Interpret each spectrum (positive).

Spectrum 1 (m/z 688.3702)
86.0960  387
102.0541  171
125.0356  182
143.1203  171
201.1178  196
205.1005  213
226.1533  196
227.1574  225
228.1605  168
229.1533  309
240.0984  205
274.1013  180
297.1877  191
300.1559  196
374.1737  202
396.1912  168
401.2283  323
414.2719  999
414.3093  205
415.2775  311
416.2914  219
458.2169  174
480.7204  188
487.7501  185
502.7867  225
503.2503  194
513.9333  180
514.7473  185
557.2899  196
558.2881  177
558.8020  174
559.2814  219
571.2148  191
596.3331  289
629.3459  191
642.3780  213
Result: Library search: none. No confident formula. Fragments with one fitting formula: 102.0541 C4H8NO2+, 86.0960 C5H12N+. It comes off at 4.3 min.

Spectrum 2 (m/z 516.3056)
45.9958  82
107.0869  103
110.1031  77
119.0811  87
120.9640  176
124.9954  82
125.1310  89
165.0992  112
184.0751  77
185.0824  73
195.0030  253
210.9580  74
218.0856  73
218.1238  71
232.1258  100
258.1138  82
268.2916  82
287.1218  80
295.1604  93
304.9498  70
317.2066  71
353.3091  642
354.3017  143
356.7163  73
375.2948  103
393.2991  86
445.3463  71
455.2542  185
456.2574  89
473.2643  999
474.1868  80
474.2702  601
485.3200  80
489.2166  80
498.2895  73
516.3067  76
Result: A weak lead: LPE 19:1, C24H48NO7P, [M+Na]+. It comes off at 7.2 min.
Peaks:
516.3067 = C24H48NNaO7P+ precursor
498.2895 = C24H46NNaO6P+
473.2643 = C22H43NaO7P+
455.2542 = C22H41NaO6P+
184.0751 = C12H10NO+
125.1310 = C9H17+

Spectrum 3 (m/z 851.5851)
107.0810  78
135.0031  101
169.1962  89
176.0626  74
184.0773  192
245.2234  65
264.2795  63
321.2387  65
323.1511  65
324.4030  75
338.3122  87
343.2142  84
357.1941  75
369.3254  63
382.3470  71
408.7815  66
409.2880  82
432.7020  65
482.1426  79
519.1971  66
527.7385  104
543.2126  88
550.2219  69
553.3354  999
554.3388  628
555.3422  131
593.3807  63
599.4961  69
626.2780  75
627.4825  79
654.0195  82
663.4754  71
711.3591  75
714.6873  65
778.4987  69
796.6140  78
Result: Ion formula probably C46H85NaO10P+. This ion alone may not settle the call. It comes off at 7.8 min.

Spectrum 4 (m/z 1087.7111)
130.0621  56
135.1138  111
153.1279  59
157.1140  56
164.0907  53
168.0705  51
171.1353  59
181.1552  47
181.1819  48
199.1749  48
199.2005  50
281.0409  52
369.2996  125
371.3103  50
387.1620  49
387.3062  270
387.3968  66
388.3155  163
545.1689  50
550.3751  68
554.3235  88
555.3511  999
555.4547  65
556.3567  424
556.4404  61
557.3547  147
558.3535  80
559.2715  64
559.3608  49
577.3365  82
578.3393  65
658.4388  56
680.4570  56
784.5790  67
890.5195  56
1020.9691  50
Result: Ion formula probably C56H104NaO18+. This scan alone may not settle the call. Some main peaks are unassigned, so the spectrum may be mixed. It comes off at 8.1 min.

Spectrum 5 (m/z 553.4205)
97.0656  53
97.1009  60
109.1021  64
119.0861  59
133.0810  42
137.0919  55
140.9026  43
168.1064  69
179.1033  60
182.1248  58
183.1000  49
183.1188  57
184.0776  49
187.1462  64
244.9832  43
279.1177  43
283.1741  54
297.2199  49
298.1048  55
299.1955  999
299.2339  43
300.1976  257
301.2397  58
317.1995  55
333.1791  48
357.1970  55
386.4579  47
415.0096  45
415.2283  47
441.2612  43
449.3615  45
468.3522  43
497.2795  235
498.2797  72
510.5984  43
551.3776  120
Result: Ion formula probably C31H57N2O6+. It comes off at 8.4 min.
Peaks:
449.3615 = C28H49O4+
299.1955 = C15H27N2O4+
297.2199 = C21H29O+
187.1462 = C14H19+
183.1000 = C10H15O3+
179.1033 = C6H15N2O4+
137.0919 = C4H13N2O3+
119.0861 = C9H11+
109.1021 = C8H13+
97.1009 = C7H13+
97.0656 = C6H9O+

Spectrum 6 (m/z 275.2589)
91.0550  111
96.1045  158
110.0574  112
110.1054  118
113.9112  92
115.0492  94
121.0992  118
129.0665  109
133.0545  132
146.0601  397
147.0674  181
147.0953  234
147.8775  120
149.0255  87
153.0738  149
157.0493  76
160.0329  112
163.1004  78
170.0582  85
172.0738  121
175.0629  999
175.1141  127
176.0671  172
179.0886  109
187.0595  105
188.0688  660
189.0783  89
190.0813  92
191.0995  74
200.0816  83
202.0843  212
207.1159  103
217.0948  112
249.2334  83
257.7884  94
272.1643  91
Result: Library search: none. No confident formula. It comes off at 8.9 min.

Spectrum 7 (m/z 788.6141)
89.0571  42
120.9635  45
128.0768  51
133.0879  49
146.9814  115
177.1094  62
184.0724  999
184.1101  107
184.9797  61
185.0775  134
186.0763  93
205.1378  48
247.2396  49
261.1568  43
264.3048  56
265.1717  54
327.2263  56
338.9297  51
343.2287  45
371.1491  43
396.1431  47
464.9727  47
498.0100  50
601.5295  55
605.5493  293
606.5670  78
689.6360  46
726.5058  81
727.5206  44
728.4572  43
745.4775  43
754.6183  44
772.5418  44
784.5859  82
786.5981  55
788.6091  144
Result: Likely formula C44H86NO8P ([M+H]+, ion C44H87NO8P+). It comes off at 9.0 min.
Peaks:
788.6091 = C44H87NO8P+ precursor
605.5493 = C39H73O4+
601.5295 = C36H74O4P+
327.2263 = C15H36O5P+
247.2396 = C18H31+
186.0763 = C8H12NO4+
184.0724 = C5H15NO4P+

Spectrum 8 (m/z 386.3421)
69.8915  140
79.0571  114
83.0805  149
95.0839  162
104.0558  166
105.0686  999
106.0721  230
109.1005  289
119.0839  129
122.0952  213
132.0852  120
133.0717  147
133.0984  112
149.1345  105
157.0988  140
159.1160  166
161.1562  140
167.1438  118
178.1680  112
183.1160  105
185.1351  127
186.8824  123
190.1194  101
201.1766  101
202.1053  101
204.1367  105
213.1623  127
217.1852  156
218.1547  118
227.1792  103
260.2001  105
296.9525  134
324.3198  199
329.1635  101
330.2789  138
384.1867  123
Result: Ion formula probably C26H44NO+. It comes off at 9.5 min.

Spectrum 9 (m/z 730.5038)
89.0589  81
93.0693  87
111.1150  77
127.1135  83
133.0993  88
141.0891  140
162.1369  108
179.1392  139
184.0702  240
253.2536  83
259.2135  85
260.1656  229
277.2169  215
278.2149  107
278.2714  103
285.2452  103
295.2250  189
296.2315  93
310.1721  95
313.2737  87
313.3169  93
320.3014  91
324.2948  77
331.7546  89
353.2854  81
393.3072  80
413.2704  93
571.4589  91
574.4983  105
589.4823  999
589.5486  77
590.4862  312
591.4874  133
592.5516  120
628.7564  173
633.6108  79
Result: Ion formula probably C39H73NO9P+. It comes off at 9.8 min.
Peaks:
589.4823 = C37H65O5+
353.2854 = C25H37O+
313.2737 = C19H37O3+
296.2315 = C14H35NO3P+
295.2250 = C18H31O3+
277.2169 = C18H29O2+
260.1656 = C16H22NO2+
253.2536 = C17H33O+
141.0891 = C8H13O2+
133.0993 = C10H13+
111.1150 = C8H15+
93.0693 = C7H9+

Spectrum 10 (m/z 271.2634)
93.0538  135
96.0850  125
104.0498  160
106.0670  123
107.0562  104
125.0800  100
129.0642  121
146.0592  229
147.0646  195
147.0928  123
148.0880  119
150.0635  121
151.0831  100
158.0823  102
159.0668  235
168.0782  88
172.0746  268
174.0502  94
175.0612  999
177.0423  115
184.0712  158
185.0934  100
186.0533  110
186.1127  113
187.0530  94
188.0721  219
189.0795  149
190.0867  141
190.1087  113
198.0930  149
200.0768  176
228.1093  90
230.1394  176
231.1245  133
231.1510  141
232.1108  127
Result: Ion formula probably C17H35O2+. Some main peaks are unassigned, so the spectrum may be mixed. It comes off at 10.0 min.

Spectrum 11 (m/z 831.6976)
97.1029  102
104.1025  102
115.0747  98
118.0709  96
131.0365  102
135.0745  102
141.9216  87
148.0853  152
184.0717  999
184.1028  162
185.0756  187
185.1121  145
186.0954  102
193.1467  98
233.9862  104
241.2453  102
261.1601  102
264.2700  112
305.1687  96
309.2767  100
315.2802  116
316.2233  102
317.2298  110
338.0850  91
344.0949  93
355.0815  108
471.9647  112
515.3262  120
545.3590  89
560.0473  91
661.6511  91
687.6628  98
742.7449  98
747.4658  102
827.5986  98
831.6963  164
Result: A weak lead: SM 42:1;O3, C47H95N2O7P, [M+H]+. It comes off at 10.5 min.

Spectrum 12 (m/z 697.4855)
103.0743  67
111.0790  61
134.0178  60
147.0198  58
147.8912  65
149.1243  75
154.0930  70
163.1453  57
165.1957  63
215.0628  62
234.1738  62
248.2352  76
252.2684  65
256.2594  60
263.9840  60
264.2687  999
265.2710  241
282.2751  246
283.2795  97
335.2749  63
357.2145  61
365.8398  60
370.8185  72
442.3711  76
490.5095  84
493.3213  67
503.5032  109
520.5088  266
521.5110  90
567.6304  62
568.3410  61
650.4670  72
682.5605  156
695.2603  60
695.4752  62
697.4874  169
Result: Ion formula probably C39H70O8P+. This ion alone may not settle the call. Some main peaks are unassigned, so the spectrum may be mixed. It comes off at 11.0 min.

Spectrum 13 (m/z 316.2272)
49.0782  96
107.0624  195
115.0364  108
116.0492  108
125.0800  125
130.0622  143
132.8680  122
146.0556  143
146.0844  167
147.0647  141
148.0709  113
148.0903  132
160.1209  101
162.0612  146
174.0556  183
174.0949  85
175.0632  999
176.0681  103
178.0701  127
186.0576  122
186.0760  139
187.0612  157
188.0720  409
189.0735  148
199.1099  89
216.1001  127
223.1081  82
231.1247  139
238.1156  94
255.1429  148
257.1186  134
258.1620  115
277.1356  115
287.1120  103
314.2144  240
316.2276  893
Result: Likely formula C20H29NO2 ([M+H]+, ion C20H30NO2+). It comes off at 12.0 min.

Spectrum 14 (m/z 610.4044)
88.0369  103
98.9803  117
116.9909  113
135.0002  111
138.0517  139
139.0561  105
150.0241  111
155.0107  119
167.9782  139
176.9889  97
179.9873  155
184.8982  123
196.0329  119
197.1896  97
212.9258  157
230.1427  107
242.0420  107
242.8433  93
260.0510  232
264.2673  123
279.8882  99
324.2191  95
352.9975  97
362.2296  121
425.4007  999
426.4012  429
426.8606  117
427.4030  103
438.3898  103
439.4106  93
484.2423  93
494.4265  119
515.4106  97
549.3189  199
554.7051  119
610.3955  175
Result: Ion formula probably C30H61NO9P+. This scan alone may not settle the call. It comes off at 13.2 min.

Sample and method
Source given for the study: Homo sapiens
Mass spectrometer: maXis
Preparation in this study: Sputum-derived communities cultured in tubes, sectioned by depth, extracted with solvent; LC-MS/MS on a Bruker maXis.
Sample metadata: treatment: untreated; material: sputum culture section
Study: 3D WinCF Tubes
Keywords: cystic fibrosis
